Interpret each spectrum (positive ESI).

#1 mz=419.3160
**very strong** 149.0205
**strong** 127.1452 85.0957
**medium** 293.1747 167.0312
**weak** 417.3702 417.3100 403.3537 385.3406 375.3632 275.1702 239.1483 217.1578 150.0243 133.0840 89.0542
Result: The ion is C26H43O4+. Much of the strong signal is not assigned to this ion. Eluted at 6.1 min.

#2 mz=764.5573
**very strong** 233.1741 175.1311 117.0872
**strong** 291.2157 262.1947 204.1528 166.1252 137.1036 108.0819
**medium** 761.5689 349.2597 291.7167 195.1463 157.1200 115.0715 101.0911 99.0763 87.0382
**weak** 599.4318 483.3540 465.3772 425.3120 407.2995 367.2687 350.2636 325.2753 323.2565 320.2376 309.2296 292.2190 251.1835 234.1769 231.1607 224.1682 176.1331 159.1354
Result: Best ion formula, uncertain: C42H79NNaO9+. Another ion of the same compound would help confirm this. Eluted at 6.2 min.

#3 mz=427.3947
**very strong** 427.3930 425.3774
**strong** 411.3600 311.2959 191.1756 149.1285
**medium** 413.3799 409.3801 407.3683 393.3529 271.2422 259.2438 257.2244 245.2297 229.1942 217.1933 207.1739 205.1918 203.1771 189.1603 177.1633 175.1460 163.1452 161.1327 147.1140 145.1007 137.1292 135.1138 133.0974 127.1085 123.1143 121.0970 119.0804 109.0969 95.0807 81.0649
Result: C30H51O+; most likely C30H50O as [M+H]+. No structure assigned. Eluted at 6.2 min.

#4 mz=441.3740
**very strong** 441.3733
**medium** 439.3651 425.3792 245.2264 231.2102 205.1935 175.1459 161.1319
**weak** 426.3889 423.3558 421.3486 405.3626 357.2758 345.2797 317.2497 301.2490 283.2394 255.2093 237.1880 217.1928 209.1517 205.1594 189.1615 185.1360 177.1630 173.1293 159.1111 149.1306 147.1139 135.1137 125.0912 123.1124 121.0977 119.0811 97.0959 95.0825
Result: The ion is C30H49O2+. Eluted at 6.1 min.

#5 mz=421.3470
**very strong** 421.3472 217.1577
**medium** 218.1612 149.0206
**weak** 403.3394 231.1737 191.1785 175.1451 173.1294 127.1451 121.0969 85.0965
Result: Best ion formula, uncertain: C30H45O+. A better scan would help confirm this. Eluted at 6.2 min.
Possible structures for C30H46O2 [M+H-H2O]+ (probability): 10% CC(C)C1C(O)CC2(C)CCC3(C)C(=CCC4C5(C)C=CC(=O)C(C)(C)C5CCC43C)C12 | 90% other
Assigned peaks: m/z 421.3472 C30H45O+ precursor | m/z 231.1737 C16H23O+ (loss of C14H22) | m/z 217.1577 C15H21O+ | m/z 191.1785 C14H23+

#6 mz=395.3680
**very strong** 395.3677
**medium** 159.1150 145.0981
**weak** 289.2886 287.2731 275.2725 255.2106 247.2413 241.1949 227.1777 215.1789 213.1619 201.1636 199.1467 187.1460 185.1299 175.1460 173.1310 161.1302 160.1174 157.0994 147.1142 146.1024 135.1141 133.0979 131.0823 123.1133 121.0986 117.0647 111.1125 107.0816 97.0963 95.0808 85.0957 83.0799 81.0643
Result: Best ion formula, uncertain: C29H47+. Class: Steroids and steroid derivatives. Eluted at 6.0 min.
Possible structures (probability): 19% Ikshusterol, CCC(CCC(C)C1CCC2C3C(O)C=C4CC(O)CCC4(C)C3CCC12C)C(C)C as [M+H-2H2O]+ | 4% Stigmast-4-ene-3,6-diol, CCC(CCC(C)C1CCC2C3CC(O)C4=CC(O)CCC4(C)C3CCC12C)C(C)C as [M+H-2H2O]+ | 4% CCC(CCC(C)C1CCC2C3C=CC4=CC=CCC4(C)C3CCC12C)C(C)C as [M+H]+ | 73% other
Assigned peaks: m/z 395.3677 C29H47+ precursor | m/z 289.2886 C21H37+ (loss of C8H10) | m/z 287.2731 C21H35+ (loss of C8H12) | m/z 275.2725 C20H35+ (loss of C9H12) | m/z 255.2106 C19H27+ (loss of C10H20) | m/z 247.2413 C18H31+ (loss of C11H16) | m/z 241.1949 C18H25+ (loss of C11H22) | m/z 227.1777 C17H23+ (loss of C12H24) | m/z 215.1789 C16H23+ (loss of C13H24) | m/z 213.1619 C16H21+ (loss of C13H26) | m/z 201.1636 C15H21+ (loss of C14H26) | m/z 199.1467 C15H19+ (loss of C14H28) | m/z 187.1460 C14H19+ | m/z 185.1299 C14H17+ | m/z 175.1460 C13H19+ | m/z 173.1310 C13H17+ | m/z 161.1302 C12H17+ | m/z 159.1150 C12H15+ | m/z 157.0994 C12H13+

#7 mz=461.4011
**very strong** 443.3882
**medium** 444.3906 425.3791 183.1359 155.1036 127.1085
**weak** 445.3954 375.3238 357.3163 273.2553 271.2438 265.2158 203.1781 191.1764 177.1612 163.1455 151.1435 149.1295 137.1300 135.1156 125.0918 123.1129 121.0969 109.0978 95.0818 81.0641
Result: C30H53O3+; most likely C30H52O3 as [M+H]+. No structure assigned. Eluted at 6.0 min.
Assigned peaks: m/z 443.3882 C30H51O2+ (loss of H2O) | m/z 425.3791 C30H49O+ (loss of 2 H2O) | m/z 375.3238 C25H43O2+ (loss of C5H10O) | m/z 357.3163 C25H41O+ (loss of C5H12O2) | m/z 273.2553 C20H33+ (loss of C10H20O3) | m/z 265.2158 C17H29O2+ (loss of C13H24O) | m/z 203.1781 C15H23+ | m/z 183.1359 C11H19O2+ | m/z 177.1612 C13H21+ | m/z 135.1156 C10H15+

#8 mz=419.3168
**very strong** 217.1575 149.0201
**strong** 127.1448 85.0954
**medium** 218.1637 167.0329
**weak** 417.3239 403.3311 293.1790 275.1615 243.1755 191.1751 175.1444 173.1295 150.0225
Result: Best ion formula, uncertain: C26H43O4+. Much of the strong signal is not assigned to this ion. Eluted at 6.2 min.

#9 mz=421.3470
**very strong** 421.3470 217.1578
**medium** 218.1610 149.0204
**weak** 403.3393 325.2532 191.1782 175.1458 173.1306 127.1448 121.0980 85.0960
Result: Best ion formula, uncertain: C30H45O+. A better scan would help confirm this. Eluted at 6.2 min.
Possible structures for C30H46O2 [M+H-H2O]+ (probability): 10% CC(C)C1C(O)CC2(C)CCC3(C)C(=CCC4C5(C)C=CC(=O)C(C)(C)C5CCC43C)C12 | 90% other
Assigned peaks: m/z 421.3470 C30H45O+ precursor | m/z 325.2532 C23H33O+ (loss of C7H12) | m/z 217.1578 C15H21O+ | m/z 191.1782 C14H23+ | m/z 175.1458 C13H19+ | m/z 173.1306 C13H17+

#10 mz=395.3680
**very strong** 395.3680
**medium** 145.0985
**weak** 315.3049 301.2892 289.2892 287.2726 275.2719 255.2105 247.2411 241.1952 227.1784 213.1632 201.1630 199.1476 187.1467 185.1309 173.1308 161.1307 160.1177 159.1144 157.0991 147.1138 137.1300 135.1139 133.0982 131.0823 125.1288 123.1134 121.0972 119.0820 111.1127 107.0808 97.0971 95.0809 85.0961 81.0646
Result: Best ion formula, uncertain: C29H47+. Eluted at 6.0 min.

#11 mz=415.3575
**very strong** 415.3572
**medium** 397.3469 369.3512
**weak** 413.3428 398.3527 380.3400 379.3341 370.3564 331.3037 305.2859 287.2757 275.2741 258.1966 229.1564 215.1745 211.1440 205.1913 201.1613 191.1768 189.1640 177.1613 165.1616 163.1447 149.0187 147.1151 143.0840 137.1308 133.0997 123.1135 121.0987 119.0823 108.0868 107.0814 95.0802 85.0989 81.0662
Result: C28H47O2+; most likely C28H46O2 as [M+H]+. No structure assigned. Eluted at 6.1 min.
Possible structures for C28H46O2 [M+H]+ (probability): 21% C=C1C(=CC=C2CCCC3(C)C2CCC3C(C)CCC(C)C(C)C)CC(O)CC1O | 11% CC(C)C(C)CCC(C)C1CCC2C3C(C=O)=C4CC(O)CCC4(C)C3CCC12C | 6% CC(C)C(C)CCC(C)C1CCC2=C3CCC4C(=O)C(O)CCC4(C)C3CCC21C | 6% Cholesterol Formate, CC(C)CCCC(C)C1CCC2C3CC=C4CC(OC=O)CCC4(C)C3CCC12C | 5% C=C1C(O)CC(=CC=C2CCCC3(C)C2CCC3C(C)CCC(C)C(C)C)CC1O | 51% other
Assigned peaks: m/z 415.3572 C28H47O2+ precursor | m/z 397.3469 C28H45O+ (loss of H2O) | m/z 379.3341 C28H43+ (loss of 2 H2O) | m/z 369.3512 C27H45+ (loss of CH2O2) | m/z 275.2741 C20H35+ (loss of C8H12O2) | m/z 229.1564 C16H21O+ (loss of C12H26O) | m/z 201.1613 C15H21+ | m/z 191.1768 C14H23+ | m/z 189.1640 C14H21+ | m/z 177.1613 C13H21+ | m/z 165.1616 C12H21+ | m/z 147.1151 C11H15+ | m/z 143.0840 C11H11+ | m/z 137.1308 C10H17+ | m/z 133.0997 C10H13+

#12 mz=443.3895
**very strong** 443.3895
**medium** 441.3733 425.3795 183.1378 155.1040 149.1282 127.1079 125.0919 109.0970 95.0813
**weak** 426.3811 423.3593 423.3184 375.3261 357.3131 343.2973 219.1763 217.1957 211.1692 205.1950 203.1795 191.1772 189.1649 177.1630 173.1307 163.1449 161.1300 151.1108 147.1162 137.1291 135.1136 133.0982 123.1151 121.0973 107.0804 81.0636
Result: The ion is C30H51O2+. Eluted at 6.0 min.

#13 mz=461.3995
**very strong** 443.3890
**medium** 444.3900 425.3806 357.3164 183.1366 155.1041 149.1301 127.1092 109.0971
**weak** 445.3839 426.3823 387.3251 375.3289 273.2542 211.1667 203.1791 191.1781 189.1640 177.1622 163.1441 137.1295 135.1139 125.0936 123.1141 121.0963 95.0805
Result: C30H53O3+; most likely C30H52O3 as [M+H]+. No structure assigned. Eluted at 6.0 min.
Assigned peaks: m/z 443.3890 C30H51O2+ (loss of H2O) | m/z 387.3251 C26H43O2+ (loss of C4H10O) | m/z 357.3164 C25H41O+ (loss of C5H12O2) | m/z 273.2542 C20H33+ (loss of C10H20O3) | m/z 211.1667 C13H23O2+ | m/z 203.1791 C15H23+ | m/z 191.1781 C14H23+ | m/z 189.1640 C14H21+ | m/z 183.1366 C11H19O2+ | m/z 177.1622 C13H21+ | m/z 149.1301 C11H17+

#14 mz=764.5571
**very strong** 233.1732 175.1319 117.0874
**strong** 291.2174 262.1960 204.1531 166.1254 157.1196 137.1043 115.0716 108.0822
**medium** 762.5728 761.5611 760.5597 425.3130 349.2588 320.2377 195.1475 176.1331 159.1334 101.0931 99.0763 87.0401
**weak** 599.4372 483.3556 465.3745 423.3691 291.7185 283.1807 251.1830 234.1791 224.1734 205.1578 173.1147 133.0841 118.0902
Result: Best ion formula, uncertain: C42H79NNaO9+. Another ion of the same compound would help confirm this. Much of the strong signal is not assigned to this ion. Eluted at 6.2 min.

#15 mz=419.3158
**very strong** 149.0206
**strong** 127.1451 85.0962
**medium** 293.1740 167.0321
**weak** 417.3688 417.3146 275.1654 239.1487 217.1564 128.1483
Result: Best ion formula, uncertain: C26H43O4+. A better scan would help confirm this. Much of the strong signal is not assigned to this ion. Eluted at 6.2 min.

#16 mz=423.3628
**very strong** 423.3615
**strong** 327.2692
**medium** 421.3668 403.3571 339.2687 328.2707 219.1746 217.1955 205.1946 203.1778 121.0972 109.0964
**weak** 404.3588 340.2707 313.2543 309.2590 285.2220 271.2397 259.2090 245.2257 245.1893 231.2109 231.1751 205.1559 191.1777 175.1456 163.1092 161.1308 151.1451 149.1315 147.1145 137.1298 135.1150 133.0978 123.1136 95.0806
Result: C30H47O+; most likely C30H46O as [M+H]+. No structure assigned. Eluted at 6.0 min.
Assigned peaks: m/z 423.3615 C30H47O+ precursor | m/z 339.2687 C24H35O+ (loss of C6H12) | m/z 327.2692 C23H35O+ (loss of C7H12) | m/z 313.2543 C22H33O+ (loss of C8H14) | m/z 309.2590 C23H33+ (loss of C7H14O) | m/z 285.2220 C20H29O+ (loss of C10H18) | m/z 271.2397 C20H31+ (loss of C10H16O) | m/z 245.2257 C18H29+ (loss of C12H18O) | m/z 245.1893 C17H25O+ (loss of C13H22) | m/z 231.2109 C17H27+ (loss of C13H20O) | m/z 231.1751 C16H23O+ (loss of C14H24) | m/z 219.1746 C15H23O+ | m/z 217.1955 C16H25+ | m/z 205.1946 C15H25+ | m/z 205.1559 C14H21O+ | m/z 203.1778 C15H23+ | m/z 191.1777 C14H23+ | m/z 175.1456 C13H19+ | m/z 161.1308 C12H17+ | m/z 149.1315 C11H17+ | m/z 147.1145 C11H15+ | m/z 135.1150 C10H15+

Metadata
Organism or sample type: Homo sapiens
MS platform: maXis
Clinical group: healthy
Material: skin
Title: DrugMetabolism
